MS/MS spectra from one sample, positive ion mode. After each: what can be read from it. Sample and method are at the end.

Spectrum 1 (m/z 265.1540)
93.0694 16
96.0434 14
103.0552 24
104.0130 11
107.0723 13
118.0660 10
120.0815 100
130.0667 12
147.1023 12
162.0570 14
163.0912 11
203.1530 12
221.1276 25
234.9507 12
Tentative composition C14H21N2O3+. Confidence 0.57. Retention 1.5 min.
Peak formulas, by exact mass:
- 221.1276 C12H17N2O2+ loss of C2H4O
- 147.1023 C7H15O3+
- 120.0815 C8H10N+
- 118.0660 C8H8N+
- 107.0723 C7H9N+•
- 103.0552 C8H7+
- 93.0694 C7H9+

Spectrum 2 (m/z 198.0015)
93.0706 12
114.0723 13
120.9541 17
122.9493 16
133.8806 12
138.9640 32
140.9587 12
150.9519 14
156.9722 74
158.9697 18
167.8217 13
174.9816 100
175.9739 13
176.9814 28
Reads as inorganic or metal-containing ion. Confidence 0.65. Retention 1.5 min.

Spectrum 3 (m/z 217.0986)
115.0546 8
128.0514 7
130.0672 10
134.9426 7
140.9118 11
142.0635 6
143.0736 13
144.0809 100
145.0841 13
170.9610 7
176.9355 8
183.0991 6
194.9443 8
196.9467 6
Ion C12H13N2O2+, likely [M+H]+ of C12H12N2O2; structure open. A better scan would help confirm this. Confidence 0.74. Retention 1.5 min.
Peak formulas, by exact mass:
- 144.0809 C10H10N+ loss of C2H3NO2
- 143.0736 C10H9N+•
- 115.0546 C9H7+

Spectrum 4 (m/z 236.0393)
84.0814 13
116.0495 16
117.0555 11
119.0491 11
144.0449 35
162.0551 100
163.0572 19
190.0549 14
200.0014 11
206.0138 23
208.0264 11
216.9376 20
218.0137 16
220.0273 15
Small ions: 116.0495 C8H6N+. Retention 1.6 min.

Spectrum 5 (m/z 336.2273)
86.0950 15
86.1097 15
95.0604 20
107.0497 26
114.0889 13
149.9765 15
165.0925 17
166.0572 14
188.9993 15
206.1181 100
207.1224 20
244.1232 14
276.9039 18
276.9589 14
Tentative composition C18H30N3O3+. A better scan would help confirm this. Much of the strong signal is not assigned to this ion. Retention 1.5 min.

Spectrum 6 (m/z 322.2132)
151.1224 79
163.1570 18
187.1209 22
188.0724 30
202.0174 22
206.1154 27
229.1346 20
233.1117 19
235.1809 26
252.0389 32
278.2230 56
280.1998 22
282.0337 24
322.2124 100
Tentative composition C17H28N3O3+. A better scan would help confirm this. Much of the strong signal is not assigned to this ion. Retention 1.7 min.

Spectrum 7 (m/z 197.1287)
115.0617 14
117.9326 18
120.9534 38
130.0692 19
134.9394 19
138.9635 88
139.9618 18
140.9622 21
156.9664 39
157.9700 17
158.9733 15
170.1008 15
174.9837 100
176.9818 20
Tentative composition C10H17N2O2+. Much of the strong signal is not assigned to this ion. Retention 1.4 min.

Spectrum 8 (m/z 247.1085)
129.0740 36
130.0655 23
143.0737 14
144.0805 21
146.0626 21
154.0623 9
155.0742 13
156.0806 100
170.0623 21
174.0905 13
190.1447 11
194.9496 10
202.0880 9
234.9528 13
Ion C13H15N2O3+, likely [M+H]+ of C13H14N2O3; structure open. Confidence 0.79. Retention 1.4 min.
Peak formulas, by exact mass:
- 156.0806 C11H10N+ loss of C2H5NO3
- 155.0742 C11H9N+•
- 144.0805 C10H10N+
- 143.0737 C10H9N+•
- 130.0655 C9H8N+

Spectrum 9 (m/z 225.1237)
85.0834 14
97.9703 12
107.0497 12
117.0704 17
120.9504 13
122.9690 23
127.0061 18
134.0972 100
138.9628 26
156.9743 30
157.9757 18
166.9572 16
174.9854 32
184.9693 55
Tentative composition C11H17N2O3+. Much of the strong signal is not assigned to this ion. Retention 1.2 min.

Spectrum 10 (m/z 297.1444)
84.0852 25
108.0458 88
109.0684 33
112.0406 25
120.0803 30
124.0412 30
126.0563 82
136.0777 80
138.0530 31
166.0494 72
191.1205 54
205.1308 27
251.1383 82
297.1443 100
Precursor loses CH2O2 to 251.1383. Small ions: 120.0803 C8H10N+. Retention 1.4 min.

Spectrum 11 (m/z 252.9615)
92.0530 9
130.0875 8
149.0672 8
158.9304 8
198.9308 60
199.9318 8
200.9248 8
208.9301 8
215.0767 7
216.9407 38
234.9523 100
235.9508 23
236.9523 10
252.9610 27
Reads as inorganic or metal-containing ion. A better scan would help confirm this. Confidence 0.78. Retention 1.7 min.

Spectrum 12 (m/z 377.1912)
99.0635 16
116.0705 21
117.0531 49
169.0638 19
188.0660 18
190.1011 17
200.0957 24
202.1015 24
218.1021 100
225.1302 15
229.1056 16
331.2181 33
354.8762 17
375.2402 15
Small ions: 116.0705 C5H10NO2+. Retention 1.8 min.

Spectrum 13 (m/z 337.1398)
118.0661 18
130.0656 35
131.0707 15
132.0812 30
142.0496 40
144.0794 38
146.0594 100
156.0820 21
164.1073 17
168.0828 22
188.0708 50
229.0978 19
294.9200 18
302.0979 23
Ion C16H21N2O6+, likely [M+H]+ of C16H20N2O6; structure open. Confidence 0.79. Retention 1.0 min.
Peak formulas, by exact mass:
- 229.0978 C13H13N2O2+
- 188.0708 C11H10NO2+
- 164.1073 C10H14NO+
- 146.0594 C9H8NO+
- 142.0496 C6H8NO3+
- 132.0812 C9H10N+
- 130.0656 C9H8N+
- 118.0661 C8H8N+
Ranked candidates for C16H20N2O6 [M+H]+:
- NC(Cc1cn(C2OCC(O)C(O)C2O)c2ccccc12)C(=O)O: 20%
- O=C(O)C(Cc1c[nH]c2ccccc12)NC(=O)C(CO)(CO)CO (in silico): 3%
- NC(Cc1c(C2OCC(O)C(O)C2O)[nH]c2ccccc12)C(=O)O: 3%
- other: 74%

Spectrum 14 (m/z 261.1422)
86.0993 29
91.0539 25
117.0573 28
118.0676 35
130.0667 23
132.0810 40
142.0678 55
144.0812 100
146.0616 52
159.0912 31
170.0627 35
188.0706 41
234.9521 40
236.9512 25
Small ions: 159.0912 C10H11N2+, 144.0812 C10H10N+, 132.0810 C9H10N+, 91.0539 C7H7+. Retention 1.0 min.

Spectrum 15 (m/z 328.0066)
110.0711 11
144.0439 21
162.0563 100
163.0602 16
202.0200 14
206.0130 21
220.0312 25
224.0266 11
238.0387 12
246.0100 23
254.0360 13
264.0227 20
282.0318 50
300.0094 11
Small ions: 110.0711 C5H8N3+. Retention 1.7 min.

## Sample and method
Source: Mus musculus
MS platform: maXis
Study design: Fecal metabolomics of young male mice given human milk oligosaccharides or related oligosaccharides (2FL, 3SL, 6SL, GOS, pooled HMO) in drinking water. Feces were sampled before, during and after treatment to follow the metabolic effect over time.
Time: day of treatment: d5
Method: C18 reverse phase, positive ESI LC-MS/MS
Material: feces
Treatment: drinking water only (control)
Treatment stage: Treatment
Repository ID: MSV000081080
